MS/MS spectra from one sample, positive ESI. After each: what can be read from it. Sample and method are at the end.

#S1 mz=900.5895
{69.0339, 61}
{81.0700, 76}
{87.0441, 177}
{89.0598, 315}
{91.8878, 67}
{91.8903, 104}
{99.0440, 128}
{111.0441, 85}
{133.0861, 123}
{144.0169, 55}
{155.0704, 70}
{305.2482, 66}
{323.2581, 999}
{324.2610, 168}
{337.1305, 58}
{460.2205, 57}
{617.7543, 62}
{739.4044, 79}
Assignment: Small ions: 155.0704 C8H11O3+, 133.0861 C6H13O3+, 111.0441 C6H7O2+, 99.0440 C5H7O2+, 89.0598 C4H9O2+, 87.0441 C4H7O2+, 81.0700 C6H9+, 69.0339 C4H5O+. Commonly read as 89.0598 (polyethylene glycol unit), though other structures fit. It comes off at 272 s.

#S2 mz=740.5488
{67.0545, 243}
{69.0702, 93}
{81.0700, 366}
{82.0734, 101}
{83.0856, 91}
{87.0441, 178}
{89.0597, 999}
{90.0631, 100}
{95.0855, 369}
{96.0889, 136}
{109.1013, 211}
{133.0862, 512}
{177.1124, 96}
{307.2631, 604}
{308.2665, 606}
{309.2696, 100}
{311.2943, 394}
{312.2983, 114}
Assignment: Small ions: 133.0862 C6H13O3+, 109.1013 C8H13+, 95.0855 C7H11+, 89.0597 C4H9O2+, 87.0441 C4H7O2+, 83.0856 C6H11+, 81.0700 C6H9+, 69.0702 C5H9+, 67.0545 C5H7+. Commonly read as 133.0862 (polyethylene glycol unit), 89.0597 (polyethylene glycol unit), though other structures fit. It comes off at 394 s.

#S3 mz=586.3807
{63.9199, 23}
{67.0546, 46} C5H7+
{73.0286, 27}
{87.0442, 28}
{89.0597, 211} C4H9O2+
{91.8885, 64}
{91.8910, 24}
{105.9429, 25}
{109.1013, 78} C8H13+
{112.9802, 24}
{114.0407, 25}
{133.0861, 91} C6H13O3+
{199.1332, 999} C11H19O3+
{200.1365, 121}
{580.7808, 31}
Assignment: Ion C27H56NO12+, likely [M+NH4]+ of C27H52O12; structure open. Confidence 0.80. It comes off at 225 s.

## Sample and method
Mass spectrometer: Q Exactive
Run type: blank
Project: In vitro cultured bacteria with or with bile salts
